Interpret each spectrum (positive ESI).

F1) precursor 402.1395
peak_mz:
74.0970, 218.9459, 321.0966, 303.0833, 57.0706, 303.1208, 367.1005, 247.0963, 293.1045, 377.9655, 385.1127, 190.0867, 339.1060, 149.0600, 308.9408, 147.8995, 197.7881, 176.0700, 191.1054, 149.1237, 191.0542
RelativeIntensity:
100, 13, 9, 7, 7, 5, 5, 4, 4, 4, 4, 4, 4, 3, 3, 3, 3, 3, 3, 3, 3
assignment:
C4H12N+, -, -, -, C4H9+, -, -, -, -, -, -, -, -, -, -, -, -, -, -, -, -
Assignment: Ion formula probably C17H24NO10+. This ion alone may not settle the call. Estimated probability 0.81. Observed at 2.2 min.

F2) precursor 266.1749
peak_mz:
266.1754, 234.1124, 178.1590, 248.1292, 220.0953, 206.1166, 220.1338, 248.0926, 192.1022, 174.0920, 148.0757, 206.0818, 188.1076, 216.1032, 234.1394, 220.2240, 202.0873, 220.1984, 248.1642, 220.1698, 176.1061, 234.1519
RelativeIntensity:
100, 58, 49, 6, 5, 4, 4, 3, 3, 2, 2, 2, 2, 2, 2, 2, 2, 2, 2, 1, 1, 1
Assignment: Ion formula C15H24NO3+; adduct and structure open. Observed at 2.3 min.

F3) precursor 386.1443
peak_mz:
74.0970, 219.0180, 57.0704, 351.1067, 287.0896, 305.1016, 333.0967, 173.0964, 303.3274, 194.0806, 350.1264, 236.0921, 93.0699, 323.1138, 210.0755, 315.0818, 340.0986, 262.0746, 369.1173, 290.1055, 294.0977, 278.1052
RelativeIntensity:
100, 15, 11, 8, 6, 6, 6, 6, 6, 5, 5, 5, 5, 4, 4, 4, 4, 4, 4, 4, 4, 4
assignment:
-, -, C4H9+, -, -, -, C17H17O7+ (2 H2O + NH3 lost), C12H13O+, -, -, -, C12H14NO4+ (C5H10O5 lost), C7H9+, C16H19O7+ (CH5NO2 lost), -, -, -, -, -, -, -, -
Assignment: Ion formula probably C17H24NO9+. This ion alone may not settle the call. Estimated probability 0.83. Observed at 2.2 min.

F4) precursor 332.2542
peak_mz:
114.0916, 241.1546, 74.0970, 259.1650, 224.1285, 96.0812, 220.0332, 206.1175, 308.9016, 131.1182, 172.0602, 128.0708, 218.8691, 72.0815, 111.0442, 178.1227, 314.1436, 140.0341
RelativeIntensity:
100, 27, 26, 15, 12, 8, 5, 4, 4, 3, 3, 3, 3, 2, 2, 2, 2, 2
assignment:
C6H12NO+, -, C4H12N+, C12H23N2O4+ (C4H11N lost), -, C6H10N+, -, -, -, -, -, -, -, -, -, -, -, -
Assignment: Ion formula probably C16H34N3O4+. Estimated probability 0.57. Observed at 2.2 min.

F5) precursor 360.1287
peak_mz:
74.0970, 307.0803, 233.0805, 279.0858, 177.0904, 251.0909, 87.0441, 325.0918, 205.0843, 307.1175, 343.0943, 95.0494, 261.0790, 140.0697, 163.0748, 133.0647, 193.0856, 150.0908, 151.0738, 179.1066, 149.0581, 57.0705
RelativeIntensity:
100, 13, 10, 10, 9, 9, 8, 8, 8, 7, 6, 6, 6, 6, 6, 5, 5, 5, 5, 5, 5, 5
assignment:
-, -, C13H13O4+ (C2H9NO5 lost), -, -, -, C4H7O2+, C15H17O8+ (H2O + NH3 lost), -, -, -, C6H7O+, -, -, C10H11O2+ (C5H11NO7 lost), C9H9O+, C11H13O3+ (C4H9NO6 lost), C9H12NO+, -, C11H15O2+ (C4H7NO7 lost), -, C4H9+
Assignment: Ion formula probably C15H22NO9+. Estimated probability 0.80. Observed at 2.2 min.

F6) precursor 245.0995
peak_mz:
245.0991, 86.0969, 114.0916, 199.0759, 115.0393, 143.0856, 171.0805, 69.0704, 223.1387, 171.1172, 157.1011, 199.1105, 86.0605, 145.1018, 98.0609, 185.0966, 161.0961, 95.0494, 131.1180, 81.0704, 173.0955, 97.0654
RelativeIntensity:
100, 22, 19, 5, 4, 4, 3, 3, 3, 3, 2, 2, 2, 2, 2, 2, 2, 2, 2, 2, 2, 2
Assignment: By mass alone: 171.1172 C13H15+, 171.0805 C12H11O+, 161.0961 C11H13O+, 157.1011 C12H13+, 145.1018 C11H13+, 143.0856 C11H11+, 114.0916 C6H12NO+, 95.0494 C6H7O+, 86.0969 C5H12N+, 86.0605 C4H8NO+, 81.0704 C6H9+, 69.0704 C5H9+. Possible markers: 86.0969 (leucine or isoleucine immonium). Observed at 2.1 min.

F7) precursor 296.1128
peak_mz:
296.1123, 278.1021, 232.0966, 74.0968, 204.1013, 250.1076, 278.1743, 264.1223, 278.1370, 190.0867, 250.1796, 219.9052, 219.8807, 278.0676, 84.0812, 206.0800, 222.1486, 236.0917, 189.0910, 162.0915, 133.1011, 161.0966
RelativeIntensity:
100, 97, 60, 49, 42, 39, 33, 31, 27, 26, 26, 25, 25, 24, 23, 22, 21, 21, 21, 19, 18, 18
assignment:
C14H18NO6+ precursor, C14H16NO5+ (H2O lost), C13H14NO3+ (CH2O2 + H2O lost), C4H12N+, -, C13H16NO4+ (CH2O2 lost), -, -, -, C11H12NO2+ (C3H6O4 lost), -, -, -, -, C5H10N+, -, -, C12H14NO4+ (C2H4O2 lost), C12H13O2+ (C2H5NO4 lost), C10H12NO+ (C4H6O5 lost), C10H13+ (C4H5NO6 lost), C11H13O+ (C3H5NO5 lost)
Assignment: Likely formula C14H17NO6 ([M+H]+, ion C14H18NO6+). Estimated probability 0.84. Observed at 2.2 min.

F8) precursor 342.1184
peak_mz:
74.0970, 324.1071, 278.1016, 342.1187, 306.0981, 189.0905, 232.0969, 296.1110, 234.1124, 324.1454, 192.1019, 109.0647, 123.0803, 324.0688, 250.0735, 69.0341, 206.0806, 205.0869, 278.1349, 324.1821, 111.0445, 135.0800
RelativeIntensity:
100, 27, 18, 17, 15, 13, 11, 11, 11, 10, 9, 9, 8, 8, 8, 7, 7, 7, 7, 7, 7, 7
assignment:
C4H12N+, -, -, C15H20NO8+ precursor, C15H16NO6+ (2 H2O lost), C12H13O2+ (C3H7NO6 lost), C13H14NO3+ (C2H6O5 lost), -, C13H16NO3+ (C2H4O5 lost), -, C11H14NO2+ (C4H6O6 lost), C7H9O+, C8H11O+, -, -, C4H5O+, -, C12H13O3+ (C3H7NO5 lost), -, -, C6H7O2+, C9H11O+
Assignment: Likely formula C15H19NO8 ([M+H]+, ion C15H20NO8+). Estimated probability 0.72. Observed at 2.1 min.

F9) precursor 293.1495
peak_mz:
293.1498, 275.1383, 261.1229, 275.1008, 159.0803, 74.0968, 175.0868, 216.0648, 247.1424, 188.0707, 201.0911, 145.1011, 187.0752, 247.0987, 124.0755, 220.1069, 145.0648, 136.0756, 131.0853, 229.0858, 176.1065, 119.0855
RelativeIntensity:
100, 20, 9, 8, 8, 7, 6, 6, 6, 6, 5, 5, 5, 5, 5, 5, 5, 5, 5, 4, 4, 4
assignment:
C15H21N2O4+ precursor, -, -, -, C11H11O+ (C4H10N2O3 lost), C4H12N+, C10H11N2O+ (C5H10O3 lost), -, -, C11H10NO2+ (C4H11NO2 lost), C13H13O2+ (C2H8N2O2 lost), C11H13+ (C4H8N2O4 lost), C12H11O2+ (C3H10N2O2 lost), -, C7H10NO+ (C8H11NO3 lost), -, C10H9O+ (C5H12N2O3 lost), C8H10NO+ (C7H11NO3 lost), C10H11+ (C5H10N2O4 lost), C14H13O3+ (CH8N2O lost), C11H14NO+ (C4H7NO3 lost), C9H11+ (C6H10N2O4 lost)
Assignment: Likely formula C15H20N2O4 ([M+H]+, ion C15H21N2O4+). Estimated probability 0.81. Observed at 2.2 min.

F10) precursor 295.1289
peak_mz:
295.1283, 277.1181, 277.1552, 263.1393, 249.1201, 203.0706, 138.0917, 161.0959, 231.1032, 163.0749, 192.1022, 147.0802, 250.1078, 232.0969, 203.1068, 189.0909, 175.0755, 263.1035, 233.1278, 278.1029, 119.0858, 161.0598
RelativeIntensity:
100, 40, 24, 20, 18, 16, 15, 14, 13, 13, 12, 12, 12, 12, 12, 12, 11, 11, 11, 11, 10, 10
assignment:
C14H19N2O5+ precursor, C14H17N2O4+ (H2O lost), -, -, -, C12H11O3+ (C2H8N2O2 lost), C8H12NO+ (C6H7NO4 lost), C11H13O+ (C3H6N2O4 lost), -, C10H11O2+ (C4H8N2O3 lost), C11H14NO2+ (C3H5NO3 lost), C10H11O+ (C4H8N2O4 lost), C13H16NO4+ (CH3NO lost), C13H14NO3+ (CH5NO2 lost), C13H15O2+ (CH4N2O3 lost), C12H13O2+ (C2H6N2O3 lost), C11H11O2+ (C3H8N2O3 lost), C13H15N2O4+ (CH4O lost), -, C14H16NO5+ (NH3 lost), C9H11+ (C5H8N2O5 lost), C10H9O2+ (C4H10N2O3 lost)
Assignment: Ion formula probably C14H19N2O5+. Estimated probability 0.88. Observed at 2.2 min.

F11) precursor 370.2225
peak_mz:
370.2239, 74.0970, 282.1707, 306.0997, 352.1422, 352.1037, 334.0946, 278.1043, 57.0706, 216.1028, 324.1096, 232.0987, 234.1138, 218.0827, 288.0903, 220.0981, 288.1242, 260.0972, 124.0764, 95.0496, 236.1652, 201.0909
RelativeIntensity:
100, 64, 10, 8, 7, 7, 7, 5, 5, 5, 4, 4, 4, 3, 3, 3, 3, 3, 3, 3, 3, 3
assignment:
C19H32NO6+ precursor, C4H12N+, C15H24NO4+ (C4H8O2 lost), -, -, -, -, -, C4H9+, -, -, -, -, -, -, -, -, -, C7H10NO+, C6H7O+, C14H22NO2+ (C5H10O4 lost), C13H13O2+ (C6H19NO4 lost)
Assignment: Ion formula probably C19H32NO6+. A better scan would help confirm this. Estimated probability 0.80. Observed at 2.1 min.

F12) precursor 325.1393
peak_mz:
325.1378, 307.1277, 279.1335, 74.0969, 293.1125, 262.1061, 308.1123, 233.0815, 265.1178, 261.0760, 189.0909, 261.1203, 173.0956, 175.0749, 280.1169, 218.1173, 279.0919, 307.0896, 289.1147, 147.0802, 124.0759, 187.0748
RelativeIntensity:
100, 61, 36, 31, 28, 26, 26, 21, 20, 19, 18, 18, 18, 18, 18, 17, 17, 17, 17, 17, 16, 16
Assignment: Mass differences fit CH2O2 to 279.1335, C2H4O2 to 265.1178. By mass alone: 124.0759 C7H10NO+, 74.0969 C4H12N+. Observed at 2.1 min.

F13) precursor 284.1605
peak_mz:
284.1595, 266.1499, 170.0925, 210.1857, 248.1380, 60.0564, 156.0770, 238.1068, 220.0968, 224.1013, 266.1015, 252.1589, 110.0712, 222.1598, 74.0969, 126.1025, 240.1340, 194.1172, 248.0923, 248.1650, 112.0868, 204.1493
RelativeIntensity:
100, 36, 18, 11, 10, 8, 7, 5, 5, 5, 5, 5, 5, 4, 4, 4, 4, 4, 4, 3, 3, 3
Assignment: Mass differences fit H2O to 266.1499. Ranked ion formulas (unconfirmed): C13H22N3O4+, score 0.88. The first would be C13H21N3O4 as [M+H]+. If C13H22N3O4+: fragments: 266.1499 C13H20N3O3+, 240.1340 C11H18N3O3+, 222.1598 C12H20N3O+, 220.0968 C12H14NO3+, 204.1493 C12H18N3+, 194.1172 C11H16NO2+, 170.0925 C7H12N3O2+, 156.0770 C6H10N3O2+, 126.1025 C6H12N3+, 112.0868 C5H10N3+, 110.0712 C5H8N3+, 74.0969 C4H12N+. Observed at 2.3 min.

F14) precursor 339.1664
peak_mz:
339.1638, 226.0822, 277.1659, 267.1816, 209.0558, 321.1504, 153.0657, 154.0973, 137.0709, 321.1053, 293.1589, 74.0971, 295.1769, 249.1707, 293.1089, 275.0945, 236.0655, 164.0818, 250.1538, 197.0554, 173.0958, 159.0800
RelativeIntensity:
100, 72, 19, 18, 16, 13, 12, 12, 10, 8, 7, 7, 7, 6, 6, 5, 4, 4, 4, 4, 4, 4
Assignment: Ranked ion formulas (unconfirmed): C15H23N4O5+, score 0.57. The first would be C15H22N4O5 as [M+H]+. If C15H23N4O5+: main product ions: 295.1769 C14H23N4O3+, 277.1659 C14H21N4O2+, 267.1816 C13H23N4O2+, 249.1707 C13H21N4O+, 226.0822 C9H12N3O4+, 209.0558 C9H9N2O4+, 197.0554 C8H9N2O4+, 173.0958 C12H13O+, 164.0818 C8H10N3O+, 159.0800 C11H11O+, 154.0973 C7H12N3O+, 153.0657 C7H9N2O2+, 137.0709 C7H9N2O+, 74.0971 C4H12N+. Observed at 2.1 min.

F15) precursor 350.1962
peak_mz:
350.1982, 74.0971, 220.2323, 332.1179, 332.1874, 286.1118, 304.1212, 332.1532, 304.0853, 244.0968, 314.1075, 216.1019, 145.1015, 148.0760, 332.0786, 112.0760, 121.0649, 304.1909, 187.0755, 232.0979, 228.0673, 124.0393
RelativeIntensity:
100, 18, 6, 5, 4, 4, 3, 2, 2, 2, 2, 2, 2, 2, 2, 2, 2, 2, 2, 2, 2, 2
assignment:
C19H28NO5+ precursor, C4H12N+, -, -, C19H26NO4+ (H2O lost), -, -, -, -, -, -, C13H14NO2+ (C6H14O3 lost), C11H13+, C9H10NO+, -, C6H10NO+, C8H9O+, C18H26NO3+ (CH2O2 lost), C12H11O2+ (C7H17NO3 lost), C13H14NO3+ (C6H14O2 lost), -, C6H6NO2+
Assignment: Ion formula probably C19H28NO5+. Estimated probability 0.78. Observed at 2.1 min.

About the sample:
Source given for the study: environmental samples
Mass spectrometer: Q Exactive
Setting: shipboard incubation experiment
Method: LC-MS/MS positive mode, Q Exactive
Material: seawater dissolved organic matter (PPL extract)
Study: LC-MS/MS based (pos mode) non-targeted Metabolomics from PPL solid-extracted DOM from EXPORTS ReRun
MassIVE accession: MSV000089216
